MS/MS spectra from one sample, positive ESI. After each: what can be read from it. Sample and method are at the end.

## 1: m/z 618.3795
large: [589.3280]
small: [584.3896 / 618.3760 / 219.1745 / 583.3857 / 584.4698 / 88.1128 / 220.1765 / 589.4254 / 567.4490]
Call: Losses from the precursor: H2S to 584.3896. Small ions: 88.1128 C5H14N+. Formula: undetermined. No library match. Retention time: 148 s.

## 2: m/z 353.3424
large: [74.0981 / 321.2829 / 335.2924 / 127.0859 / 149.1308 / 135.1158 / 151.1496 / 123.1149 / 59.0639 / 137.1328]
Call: Small ions: 137.1328 C10H17+. Formula: undetermined. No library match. Retention time: 165 s.

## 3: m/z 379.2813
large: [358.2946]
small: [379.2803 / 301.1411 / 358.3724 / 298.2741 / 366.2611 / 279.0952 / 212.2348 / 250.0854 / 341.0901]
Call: Best ion formula, uncertain: C21H40NaO4+. This ion alone may not settle the call. Some main peaks are unassigned, so the spectrum may be mixed. Retention time: 168 s.

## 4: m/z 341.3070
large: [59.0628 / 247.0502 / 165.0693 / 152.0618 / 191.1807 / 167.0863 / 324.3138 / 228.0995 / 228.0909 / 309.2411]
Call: Formula: undetermined. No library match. Retention time: 170 s.

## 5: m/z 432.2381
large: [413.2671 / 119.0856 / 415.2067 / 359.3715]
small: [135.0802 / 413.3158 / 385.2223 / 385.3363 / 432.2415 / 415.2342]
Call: Small ions: 119.0856 C9H11+. Formula: undetermined. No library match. Retention time: 175 s.

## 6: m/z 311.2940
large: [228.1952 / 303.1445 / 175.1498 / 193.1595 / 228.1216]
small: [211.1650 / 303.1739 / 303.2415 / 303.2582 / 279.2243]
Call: Best ion formula, uncertain: C20H39O2+. Some main peaks are unassigned, so the spectrum may be mixed. Retention time: 178 s.

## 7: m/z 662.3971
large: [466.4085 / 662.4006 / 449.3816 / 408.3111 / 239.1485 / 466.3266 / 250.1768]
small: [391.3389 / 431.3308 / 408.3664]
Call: Formula: undetermined. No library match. Retention time: 179 s.

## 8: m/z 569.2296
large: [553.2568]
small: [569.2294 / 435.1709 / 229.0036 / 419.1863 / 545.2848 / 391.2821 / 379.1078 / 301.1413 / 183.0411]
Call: Best ion formula, uncertain: C33H38KO6+. This ion alone may not settle the call. Some main peaks are unassigned, so the spectrum may be mixed. Retention time: 181 s.

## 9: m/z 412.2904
large: [275.2583 [C16H35O3+] / 382.2963 / 273.1670]
small: [107.0702 [C4H11O3+] / 395.2978 / 273.2534 / 149.0257 / 377.3293 / 59.0631 / 382.3788]
Call: Best ion formula, uncertain: C19H42NO8+. This spectrum alone may not be enough to confirm it. Estimated probability 0.57. Retention time: 183 s.

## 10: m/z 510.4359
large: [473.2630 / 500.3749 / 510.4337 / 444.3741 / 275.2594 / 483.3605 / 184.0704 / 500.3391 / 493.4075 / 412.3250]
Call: Losses from the precursor: NH3 to 493.4075. Formula: undetermined. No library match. Retention time: 184 s.

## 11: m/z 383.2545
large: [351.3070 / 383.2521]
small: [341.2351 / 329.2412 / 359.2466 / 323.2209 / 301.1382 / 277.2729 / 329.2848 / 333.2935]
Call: Best ion formula, uncertain: C20H40KO4+. This ion alone may not settle the call. Some main peaks are unassigned, so the spectrum may be mixed. Retention time: 188 s.

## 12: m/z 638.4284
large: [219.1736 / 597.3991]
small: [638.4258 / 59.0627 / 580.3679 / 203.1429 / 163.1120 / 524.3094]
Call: Tentative formulas, best first: C35H60NO9+ (score 0.14, explains 78%). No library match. Retention time: 189 s.

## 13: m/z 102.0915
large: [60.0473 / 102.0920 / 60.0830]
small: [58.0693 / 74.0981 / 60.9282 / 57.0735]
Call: Best ion formula, uncertain: C5H12NO+. Some main peaks are unassigned, so the spectrum may be mixed. Retention time: 190 s.

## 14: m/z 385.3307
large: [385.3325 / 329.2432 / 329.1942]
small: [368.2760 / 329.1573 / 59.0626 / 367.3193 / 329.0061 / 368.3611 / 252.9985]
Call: Best ion formula, uncertain: C23H45O4+. This ion alone may not settle the call. Retention time: 200 s.

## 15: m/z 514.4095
large: [478.3871 [C29H52NO4+] / 449.3363 / 385.3308 [C23H45O4+] / 391.2858 / 514.4036]
small: [149.0223 [C8H5O3+] / 279.1552 / 403.3514 / 125.0236 [C6H5O3+] / 478.2370]
Call: Best ion formula, uncertain: C29H56NO6+. Estimated probability 0.55. Retention time: 204 s.

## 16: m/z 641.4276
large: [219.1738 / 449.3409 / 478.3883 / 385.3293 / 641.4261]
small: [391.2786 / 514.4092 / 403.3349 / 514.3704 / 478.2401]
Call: Tentative formulas, best first: C36H57N4O6+ (score 0.25, explains 94%). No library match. Retention time: 204 s.

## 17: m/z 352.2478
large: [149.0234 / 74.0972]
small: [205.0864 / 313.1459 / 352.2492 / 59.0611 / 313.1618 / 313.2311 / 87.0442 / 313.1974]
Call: Small ions: 74.0972 C4H12N+, 59.0611 C2H7N2+. Formula: undetermined. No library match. Retention time: 205 s.

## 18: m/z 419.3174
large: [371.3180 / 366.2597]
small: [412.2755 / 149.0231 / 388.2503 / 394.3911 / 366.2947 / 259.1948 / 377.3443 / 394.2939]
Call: Best ion formula, uncertain: C26H43O4+. This spectrum alone may not be enough to confirm it. Some main peaks are unassigned, so the spectrum may be mixed. Retention time: 206 s.

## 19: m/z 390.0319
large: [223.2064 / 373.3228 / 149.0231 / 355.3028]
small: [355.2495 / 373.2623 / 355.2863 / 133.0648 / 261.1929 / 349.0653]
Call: Formula: undetermined. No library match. Retention time: 211 s.

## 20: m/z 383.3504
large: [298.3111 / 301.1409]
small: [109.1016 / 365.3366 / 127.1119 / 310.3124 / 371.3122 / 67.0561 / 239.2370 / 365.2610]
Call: Best ion formula, uncertain: C24H47O3+. A better scan would help confirm this. Retention time: 216 s.

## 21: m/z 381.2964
large: [381.2976 [C21H42NaO4+ precursor] / 341.3044 [C21H41O3+] / 359.3157]
small: [267.2697 [C18H35O+] / 366.2615 / 376.3318 / 102.1283 / 279.1694 / 149.0225 / 279.0917]
Call: Ion C21H42NaO4+, likely [M+Na]+ of C21H42O4; structure open. This ion alone may not settle the call. Estimated probability 0.78. Retention time: 219 s.

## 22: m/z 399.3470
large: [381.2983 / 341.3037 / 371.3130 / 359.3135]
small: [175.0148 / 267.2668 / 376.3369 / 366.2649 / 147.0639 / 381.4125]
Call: Best ion formula, uncertain: C24H47O4+. Some main peaks are unassigned, so the spectrum may be mixed. Retention time: 219 s.

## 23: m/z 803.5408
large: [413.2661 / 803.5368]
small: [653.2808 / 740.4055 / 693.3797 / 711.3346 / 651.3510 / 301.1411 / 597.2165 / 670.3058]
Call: Best ion formula, uncertain: C48H76NaO8+. Estimated probability 0.73. Retention time: 223 s.

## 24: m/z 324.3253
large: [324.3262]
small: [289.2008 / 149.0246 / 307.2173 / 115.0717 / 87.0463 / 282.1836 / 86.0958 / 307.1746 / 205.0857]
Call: Small ions: 86.0958 C5H12N+. Formula: undetermined. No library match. Retention time: 229 s.

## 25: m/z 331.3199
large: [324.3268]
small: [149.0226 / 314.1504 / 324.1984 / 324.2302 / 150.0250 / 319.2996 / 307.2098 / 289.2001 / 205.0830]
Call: Best ion formula, uncertain: C20H43O3+. A better scan would help confirm this. Some main peaks are unassigned, so the spectrum may be mixed. Retention time: 229 s.

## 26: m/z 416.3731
large: [312.3259 [C20H42NO+] / 399.3367 / 399.2524]
small: [381.3308 / 299.1609 / 199.0750 / 399.4301 / 119.0869 / 175.0132 / 381.3722]
Call: Best ion formula, uncertain: C24H50NO4+. Estimated probability 0.80. Retention time: 238 s.

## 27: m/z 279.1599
large: [149.0230 [C8H5O3+]]
small: [205.0855 [C12H13O3+] / 279.1586 [C16H23O4+ precursor] / 121.0285 [C7H5O2+] / 57.0722]
Call: [M+H]+ of C16H22O4; a weak lead is Dibutyl phthalate, CCCCOC(=O)c1ccccc1C(=O)OCCCC or something close to it. Estimated probability 0.52. Retention time: 239 s.
Ranked candidates for C16H22O4 [M+H]+: 0.41 Dibutyl phthalate, CCCCOC(=O)c1ccccc1C(=O)OCCCC; 0.09 Diisobutyl phthalate, CC(C)COC(=O)c1ccccc1C(=O)OCC(C)C; 0.07 Octyl hydrogen phthalate, CCCCCCCCOC(=O)c1ccccc1C(=O)O; 0.07 Butyl isobutyl phthalate, CCCCOC(=O)c1ccccc1C(=O)OCC(C)C; 0.36 something else

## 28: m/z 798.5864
large: [761.4854 / 391.2841 [C24H39O4+] / 219.1747 [C15H23O+]]
small: [149.0236 [C8H5O3+] / 744.4602 / 798.5848 [C48H80NO8+ precursor] / 167.0333 [C8H7O4+] / 279.1576 [C16H23O4+] / 688.3959 / 179.1067]
Call: Best ion formula, uncertain: C48H80NO8+. This ion alone may not settle the call. Estimated probability 0.51. Retention time: 243 s.

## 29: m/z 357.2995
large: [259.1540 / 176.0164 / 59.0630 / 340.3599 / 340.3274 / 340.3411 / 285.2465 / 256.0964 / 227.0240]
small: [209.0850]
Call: Composition C21H41O4+; not identified further. A better scan would help confirm this. Retention time: 249 s.

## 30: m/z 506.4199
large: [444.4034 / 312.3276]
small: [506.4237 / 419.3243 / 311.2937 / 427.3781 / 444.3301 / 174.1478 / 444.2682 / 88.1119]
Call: Tentative formulas, best first: C31H56NO4+ (score 0.79, explains 58%). Under C31H56NO4+: fragment formulas: 427.3781 C26H51O4+, 312.3276 C20H42NO+, 311.2937 C20H39O2+, 174.1478 C9H20NO2+, 88.1119 C5H14N+. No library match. Retention time: 264 s.

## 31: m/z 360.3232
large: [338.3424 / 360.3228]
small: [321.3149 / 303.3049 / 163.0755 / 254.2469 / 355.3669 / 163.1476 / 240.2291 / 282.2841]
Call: Best ion formula, uncertain: C22H43NNaO+. Some main peaks are unassigned, so the spectrum may be mixed. Retention time: 270 s.

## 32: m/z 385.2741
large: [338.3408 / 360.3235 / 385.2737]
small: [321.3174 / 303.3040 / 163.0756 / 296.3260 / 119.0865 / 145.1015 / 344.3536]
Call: Best ion formula, uncertain: C25H37O3+. A better scan would help confirm this. Some main peaks are unassigned, so the spectrum may be mixed. Retention time: 270 s.

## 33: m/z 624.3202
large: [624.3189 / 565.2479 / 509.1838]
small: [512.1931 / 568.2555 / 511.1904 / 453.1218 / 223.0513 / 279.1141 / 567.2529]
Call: Losses from the precursor: C4H8 to 568.2555, C3H9N to 565.2479. Formula: undetermined. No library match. Retention time: 278 s.

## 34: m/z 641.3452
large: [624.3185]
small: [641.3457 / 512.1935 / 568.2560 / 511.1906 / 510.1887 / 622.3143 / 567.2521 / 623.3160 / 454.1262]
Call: Losses from the precursor: NH3 to 624.3185. Tentative formulas, best first: C35H49N2O9+ (score 0.21, explains 70%); C39H46N4NaO3+ (score 0.11, explains 75%). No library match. Retention time: 284 s.

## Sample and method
Organism or sample type: Mus musculus
Run details: genotype: Abca1/Abcg1 double knockout, rod specific; material: retinal tissue; time: 1 year old
Dataset: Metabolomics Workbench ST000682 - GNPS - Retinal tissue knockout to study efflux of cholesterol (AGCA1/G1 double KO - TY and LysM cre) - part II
